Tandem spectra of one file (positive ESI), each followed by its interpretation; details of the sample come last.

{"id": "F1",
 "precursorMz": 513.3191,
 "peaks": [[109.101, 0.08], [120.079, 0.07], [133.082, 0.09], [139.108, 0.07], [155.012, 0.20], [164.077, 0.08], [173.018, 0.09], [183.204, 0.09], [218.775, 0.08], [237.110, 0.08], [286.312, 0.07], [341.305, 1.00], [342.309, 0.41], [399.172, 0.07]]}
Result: A weak lead: LPG 18:0, C24H49O9P, [M+H]+. Retention time: 409 s.
Peak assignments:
109.101 = C8H13+
237.110 = C13H17O4+
341.305 = C21H41O3+

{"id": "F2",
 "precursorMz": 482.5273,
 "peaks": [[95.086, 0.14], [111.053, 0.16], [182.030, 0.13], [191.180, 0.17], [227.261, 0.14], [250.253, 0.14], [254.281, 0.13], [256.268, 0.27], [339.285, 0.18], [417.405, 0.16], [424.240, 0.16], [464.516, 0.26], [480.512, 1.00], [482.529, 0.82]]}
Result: Candidate ion formulas, none certain: C32H68NO+ (36% of fragment height). The first would be C32H67NO as [M+H]+. Assuming C32H68NO+: peaks explained: 464.516 C32H66N+, 95.086 C7H11+. Neutral losses: H2O to 464.516. Retention time: 473 s.

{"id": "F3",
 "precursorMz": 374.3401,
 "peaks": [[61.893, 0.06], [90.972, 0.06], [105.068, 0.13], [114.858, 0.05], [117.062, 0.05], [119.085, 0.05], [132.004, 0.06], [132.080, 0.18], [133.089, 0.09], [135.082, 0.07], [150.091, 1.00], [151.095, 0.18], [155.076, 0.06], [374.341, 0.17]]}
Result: Tentative composition C25H44NO+. This scan alone may not settle the call. Retention time: 558 s.
Peak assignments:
119.085 = C9H11+
132.080 = C9H10N+
150.091 = C9H12NO+
374.341 = C25H44NO+ precursor

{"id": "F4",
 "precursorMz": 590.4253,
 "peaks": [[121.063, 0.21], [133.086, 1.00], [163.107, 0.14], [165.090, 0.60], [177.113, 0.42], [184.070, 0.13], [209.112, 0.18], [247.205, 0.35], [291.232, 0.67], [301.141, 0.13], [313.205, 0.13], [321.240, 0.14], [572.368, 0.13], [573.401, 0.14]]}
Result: C31H60NO9+; most likely C31H56O9 as [M+NH4]+. No structure assigned. Retention time: 402 s.
Ranked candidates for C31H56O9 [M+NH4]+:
CCCCCCCCCc1ccc(OCCOCCOCCOCCOCCOCCOCCOCCO)cc1 (0.48)
CC(C)CCCCCCc1cccc(OCCOCCOCCOCCOCCOCCOCCOCCO)c1 (0.03)
something else (0.49)
Peak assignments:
165.090 = C10H13O2+
247.205 = C17H27O+
291.232 = C19H31O2+
301.141 = C18H21O4+
313.205 = C20H27NO2+•
573.401 = C31H57O9+ (loss of NH3)

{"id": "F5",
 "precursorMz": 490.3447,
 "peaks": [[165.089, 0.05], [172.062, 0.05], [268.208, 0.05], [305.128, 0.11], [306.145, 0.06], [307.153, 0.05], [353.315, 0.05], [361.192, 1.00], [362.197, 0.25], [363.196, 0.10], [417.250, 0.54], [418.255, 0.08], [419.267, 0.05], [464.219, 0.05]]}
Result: Tentative composition C31H44N3O2+. This scan alone may not settle the call. Retention time: 522 s.
Peak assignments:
305.128 = C19H17N2O2+
361.192 = C23H25N2O2+
419.267 = C27H35N2O2+ (loss of C4H9N)

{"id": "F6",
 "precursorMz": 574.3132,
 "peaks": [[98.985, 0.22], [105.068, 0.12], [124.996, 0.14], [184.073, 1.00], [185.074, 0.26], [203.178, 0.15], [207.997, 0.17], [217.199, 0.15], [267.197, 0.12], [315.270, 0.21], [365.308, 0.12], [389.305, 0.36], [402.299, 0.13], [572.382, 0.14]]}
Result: Tentative composition C28H49NO9P+. Retention time: 381 s.
Ranked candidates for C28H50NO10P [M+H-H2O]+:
2-(prostaglandin E2)-glycero-3-phosphocholine, CCCCCC(O)C=CC1C(O)CC(=O)C1CC=CCCCC(=O)OC(CO)COP(=O)([O-])OCC[N+](C)(C)C (0.14)
2-(prostaglandin H2)-glycero-3-phosphocholine, CCCCCC(O)C=CC1C2CC(OO2)C1CC=CCCCC(=O)OC(CO)COP(=O)([O-])OCC[N+](C)(C)C (0.11)
something else (0.75)
Peak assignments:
184.073 = C5H15NO4P+
203.178 = C15H23+
315.270 = C22H35O+
365.308 = C26H39N+•
389.305 = C25H41O3+
402.299 = C25H40NO3+

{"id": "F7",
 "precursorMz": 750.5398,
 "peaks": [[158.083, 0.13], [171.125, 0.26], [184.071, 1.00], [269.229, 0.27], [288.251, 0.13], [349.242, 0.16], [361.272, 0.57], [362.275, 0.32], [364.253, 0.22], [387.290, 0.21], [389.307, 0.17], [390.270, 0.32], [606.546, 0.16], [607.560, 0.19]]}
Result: Tentative composition C43H77NO7P+. This scan alone may not settle the call. Retention time: 394 s.

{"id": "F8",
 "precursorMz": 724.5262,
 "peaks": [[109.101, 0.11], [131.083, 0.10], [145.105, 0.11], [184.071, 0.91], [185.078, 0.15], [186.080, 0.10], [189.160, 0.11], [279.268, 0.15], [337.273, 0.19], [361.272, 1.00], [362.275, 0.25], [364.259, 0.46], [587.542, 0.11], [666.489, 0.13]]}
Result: C41H75NO7P+; most likely C41H74NO7P as [M+H]+. No structure assigned. Retention time: 423 s.
Peak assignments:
109.101 = C8H13+
279.268 = C19H35O+
337.273 = C21H37O3+
361.272 = C23H37O3+
364.259 = C18H39NO4P+
587.542 = C39H71O3+
666.489 = C38H69NO6P+ (loss of C3H6O)

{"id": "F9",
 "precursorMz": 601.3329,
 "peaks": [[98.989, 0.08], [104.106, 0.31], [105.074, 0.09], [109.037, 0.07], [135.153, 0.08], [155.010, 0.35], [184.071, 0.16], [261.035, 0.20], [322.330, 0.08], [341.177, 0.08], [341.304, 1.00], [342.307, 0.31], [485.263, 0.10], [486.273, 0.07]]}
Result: Probably LPI 18:0, C27H53O12P, as [M+H]+. Retention time: 388 s.
Peak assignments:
155.010 = C3H8O5P+
341.304 = C21H41O3+
485.263 = C25H42O7P+

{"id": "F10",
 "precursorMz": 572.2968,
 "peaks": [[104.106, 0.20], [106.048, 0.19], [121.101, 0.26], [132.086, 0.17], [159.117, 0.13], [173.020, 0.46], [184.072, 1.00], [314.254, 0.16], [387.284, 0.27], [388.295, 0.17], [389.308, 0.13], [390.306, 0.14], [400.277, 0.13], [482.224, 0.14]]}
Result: Fragments with one fitting formula: 159.117 C12H15+, 121.101 C9H13+. Retention time: 364 s.

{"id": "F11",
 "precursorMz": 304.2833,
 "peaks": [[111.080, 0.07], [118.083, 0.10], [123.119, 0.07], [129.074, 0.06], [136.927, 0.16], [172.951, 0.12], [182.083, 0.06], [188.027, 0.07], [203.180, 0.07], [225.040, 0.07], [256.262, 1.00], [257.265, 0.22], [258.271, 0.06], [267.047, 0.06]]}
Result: Tentative composition C17H38NO3+. This scan alone may not settle the call. Retention time: 333 s.
Peak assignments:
111.080 = C7H11O+
256.262 = C16H34NO+ (loss of CH4O2)

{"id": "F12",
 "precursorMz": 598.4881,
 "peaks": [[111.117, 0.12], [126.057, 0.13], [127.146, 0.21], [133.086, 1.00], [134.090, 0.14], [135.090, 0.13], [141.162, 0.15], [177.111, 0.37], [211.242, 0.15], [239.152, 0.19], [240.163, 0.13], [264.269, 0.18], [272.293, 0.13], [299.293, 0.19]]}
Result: Tentative composition C31H68NO9+. Retention time: 481 s.
Ranked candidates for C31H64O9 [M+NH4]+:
CCCCCCCCCCCCCCCOCCOCCOCCOCCOCCOCCOCCOCCO (0.15)
something else (0.85)
Peak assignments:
111.117 = C8H15+
211.242 = C15H31+
239.152 = C13H21NO3+•
264.269 = C18H34N+
272.293 = C17H38NO+
299.293 = C19H39O2+

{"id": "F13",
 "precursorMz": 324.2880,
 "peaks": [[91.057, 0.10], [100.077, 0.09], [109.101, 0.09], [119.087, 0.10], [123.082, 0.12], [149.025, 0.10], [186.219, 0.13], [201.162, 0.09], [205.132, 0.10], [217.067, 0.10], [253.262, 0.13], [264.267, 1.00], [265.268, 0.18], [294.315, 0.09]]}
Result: Composition C20H38NO2+; not identified further. This scan alone may not settle the call. Retention time: 406 s.
Peak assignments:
109.101 = C8H13+
264.267 = C18H34N+ (loss of C2H4O2)

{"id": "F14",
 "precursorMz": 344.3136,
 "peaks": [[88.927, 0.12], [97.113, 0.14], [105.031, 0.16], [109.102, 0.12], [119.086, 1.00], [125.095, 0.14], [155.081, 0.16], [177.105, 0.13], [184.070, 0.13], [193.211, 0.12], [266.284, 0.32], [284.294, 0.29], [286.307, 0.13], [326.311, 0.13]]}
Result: Candidate ion formulas, none certain: C20H42NO3+ (34% of fragment height). Neutral losses: C2H4O2 to 284.294. Fragments with one fitting formula: 119.086 C9H11+. Retention time: 419 s.

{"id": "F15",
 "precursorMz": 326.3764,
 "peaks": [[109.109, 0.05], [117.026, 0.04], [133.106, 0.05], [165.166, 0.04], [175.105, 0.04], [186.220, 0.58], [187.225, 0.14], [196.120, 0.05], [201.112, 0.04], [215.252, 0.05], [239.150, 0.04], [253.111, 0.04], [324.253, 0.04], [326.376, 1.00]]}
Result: Tentatively Didecyl-dimethylammonium, CCCCCCCCCC[N+](C)(C)CCCCCCCCCC or a related isomer (C22H48N, [M]+). This scan alone may not settle the call. Retention time: 437 s.
Ranked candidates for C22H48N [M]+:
Didecyl-dimethylammonium, CCCCCCCCCC[N+](C)(C)CCCCCCCCCC (0.30)
something else (0.70)
Peak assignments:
186.220 = C12H28N+
326.376 = C22H48N+ precursor

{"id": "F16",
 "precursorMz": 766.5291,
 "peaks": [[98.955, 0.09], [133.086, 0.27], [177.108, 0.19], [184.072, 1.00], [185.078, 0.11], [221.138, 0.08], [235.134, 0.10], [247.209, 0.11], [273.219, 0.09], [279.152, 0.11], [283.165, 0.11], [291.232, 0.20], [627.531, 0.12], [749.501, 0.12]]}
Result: Neutral losses: NH3 to 749.501. Fragments with one fitting formula: 133.086 C6H13O3+. Often a marker: 133.086 (polyethylene glycol unit); isomers are possible. Retention time: 400 s.

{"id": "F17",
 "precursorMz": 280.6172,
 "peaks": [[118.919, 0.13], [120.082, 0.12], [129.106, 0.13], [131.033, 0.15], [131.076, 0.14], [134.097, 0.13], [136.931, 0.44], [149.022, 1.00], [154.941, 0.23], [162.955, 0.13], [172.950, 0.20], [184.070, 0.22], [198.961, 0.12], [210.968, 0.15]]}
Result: Unassigned. Retention time: 355 s.

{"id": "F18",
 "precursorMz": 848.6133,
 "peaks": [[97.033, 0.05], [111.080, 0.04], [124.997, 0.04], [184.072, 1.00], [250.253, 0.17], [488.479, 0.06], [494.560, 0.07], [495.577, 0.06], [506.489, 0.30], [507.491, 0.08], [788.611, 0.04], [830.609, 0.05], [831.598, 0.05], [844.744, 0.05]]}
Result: C49H87NO8P+; most likely C49H86NO8P as [M+H]+. No structure assigned. Likely class: Glycerophospholipids. Retention time: 554 s.
Peak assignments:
111.080 = C7H11O+
184.072 = C5H15NO4P+
250.253 = C17H32N+
488.479 = C33H62NO+
830.609 = C49H85NO7P+ (loss of H2O)

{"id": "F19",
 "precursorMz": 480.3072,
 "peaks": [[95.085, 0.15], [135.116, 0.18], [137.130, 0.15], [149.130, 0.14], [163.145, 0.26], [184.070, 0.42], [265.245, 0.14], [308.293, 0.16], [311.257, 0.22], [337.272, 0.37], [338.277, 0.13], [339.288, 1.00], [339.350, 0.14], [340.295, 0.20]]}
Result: Tentative composition C23H47NO7P+. Likely class: Glycerophospholipids. Retention time: 346 s.
Peak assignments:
95.085 = C7H11+
135.116 = C10H15+
308.293 = C20H38NO+
311.257 = C19H35O3+
337.272 = C21H37O3+
339.288 = C21H39O3+

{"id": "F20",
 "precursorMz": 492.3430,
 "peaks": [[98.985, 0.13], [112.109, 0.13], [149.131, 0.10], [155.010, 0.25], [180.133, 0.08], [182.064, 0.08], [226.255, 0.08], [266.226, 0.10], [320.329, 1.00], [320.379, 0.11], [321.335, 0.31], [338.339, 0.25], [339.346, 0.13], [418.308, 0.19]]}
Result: A weak lead: LPE O-20:2, C25H50NO6P, [M+H]+. This scan alone may not settle the call. Retention time: 428 s.
Peak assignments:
155.010 = C3H8O5P+
320.329 = C22H42N+
338.339 = C22H44NO+
418.308 = C22H45NO4P+ (loss of C3H6O2)

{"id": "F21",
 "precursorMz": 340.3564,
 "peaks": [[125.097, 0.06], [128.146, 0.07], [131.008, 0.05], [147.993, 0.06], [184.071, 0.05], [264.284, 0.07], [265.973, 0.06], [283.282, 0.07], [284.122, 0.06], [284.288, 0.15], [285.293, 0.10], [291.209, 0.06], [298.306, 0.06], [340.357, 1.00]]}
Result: Fragments with one fitting formula: 125.097 C8H13O+. Retention time: 554 s.

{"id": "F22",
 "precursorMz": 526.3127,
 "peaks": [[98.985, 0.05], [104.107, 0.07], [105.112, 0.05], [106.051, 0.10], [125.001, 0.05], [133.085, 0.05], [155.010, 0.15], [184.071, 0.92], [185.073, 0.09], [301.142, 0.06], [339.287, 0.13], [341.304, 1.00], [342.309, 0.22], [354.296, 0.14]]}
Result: Composition C24H49NO9P+; not identified further. Retention time: 399 s.

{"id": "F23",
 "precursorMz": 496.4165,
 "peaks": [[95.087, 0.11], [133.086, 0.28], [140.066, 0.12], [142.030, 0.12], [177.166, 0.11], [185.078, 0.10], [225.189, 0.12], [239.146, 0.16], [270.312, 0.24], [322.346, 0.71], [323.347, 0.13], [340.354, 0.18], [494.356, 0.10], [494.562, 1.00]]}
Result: Fragments with one fitting formula: 133.086 C6H13O3+. Often a marker: 133.086 (polyethylene glycol unit); isomers are possible. Retention time: 453 s.

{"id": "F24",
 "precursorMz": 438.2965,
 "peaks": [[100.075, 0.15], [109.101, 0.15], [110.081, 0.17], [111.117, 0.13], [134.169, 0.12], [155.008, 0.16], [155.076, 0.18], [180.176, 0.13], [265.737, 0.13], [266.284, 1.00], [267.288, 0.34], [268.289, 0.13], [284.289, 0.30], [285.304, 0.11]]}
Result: Tentative composition C21H45NO6P+. Retention time: 370 s.

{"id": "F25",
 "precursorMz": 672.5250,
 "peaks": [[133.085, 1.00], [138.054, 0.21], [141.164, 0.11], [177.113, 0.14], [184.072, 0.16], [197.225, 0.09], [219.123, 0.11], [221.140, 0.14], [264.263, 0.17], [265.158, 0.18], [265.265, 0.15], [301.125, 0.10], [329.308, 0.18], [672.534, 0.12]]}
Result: Tentative composition C34H74NO11+. Retention time: 455 s.
Peak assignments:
133.085 = C6H13O3+
141.164 = C10H21+
184.072 = C9H12O4+•
197.225 = C14H29+
219.123 = C10H19O5+
221.140 = C13H19NO2+•
265.158 = C19H21O+
329.308 = C23H39N+•

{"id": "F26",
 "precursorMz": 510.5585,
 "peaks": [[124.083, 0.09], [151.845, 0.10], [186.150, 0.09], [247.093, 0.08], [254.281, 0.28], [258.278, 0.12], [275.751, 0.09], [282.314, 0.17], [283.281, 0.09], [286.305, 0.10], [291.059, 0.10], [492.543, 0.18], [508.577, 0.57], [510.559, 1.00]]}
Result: Tentative composition C34H72NO+. This scan alone may not settle the call. Retention time: 528 s.

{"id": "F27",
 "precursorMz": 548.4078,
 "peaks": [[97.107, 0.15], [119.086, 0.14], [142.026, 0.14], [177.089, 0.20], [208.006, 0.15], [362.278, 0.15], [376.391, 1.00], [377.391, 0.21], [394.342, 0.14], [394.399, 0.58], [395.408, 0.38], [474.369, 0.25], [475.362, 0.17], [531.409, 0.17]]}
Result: Tentative composition C29H59NO6P+. This scan alone may not settle the call. Retention time: 507 s.

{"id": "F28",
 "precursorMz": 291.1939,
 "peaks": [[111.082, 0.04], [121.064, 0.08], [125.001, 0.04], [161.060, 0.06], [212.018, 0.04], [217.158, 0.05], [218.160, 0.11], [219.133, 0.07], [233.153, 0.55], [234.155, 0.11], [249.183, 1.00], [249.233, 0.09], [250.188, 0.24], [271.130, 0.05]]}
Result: Composition C18H27O3+; not identified further. This scan alone may not settle the call. Retention time: 360 s.

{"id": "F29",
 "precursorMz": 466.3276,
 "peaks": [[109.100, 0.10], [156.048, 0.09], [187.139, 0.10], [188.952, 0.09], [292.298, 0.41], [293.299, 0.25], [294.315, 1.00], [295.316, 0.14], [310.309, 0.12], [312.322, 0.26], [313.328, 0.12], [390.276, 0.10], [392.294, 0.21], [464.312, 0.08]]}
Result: A weak lead: LPE O-18:1, C23H48NO6P, [M+H]+. Retention time: 399 s.
Peak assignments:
292.298 = C20H38N+
294.315 = C20H40N+
310.309 = C20H40NO+
390.276 = C20H41NO4P+ (loss of C3H8O2)
392.294 = C20H43NO4P+ (loss of C3H6O2)

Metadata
Organism listed for the study: Pseudomonas aeruginosa group
MS platform: maXis
This injection: material: sputum (uncultured); health: cystic fibrosis
Title: WinCF pH Experiments
MassIVE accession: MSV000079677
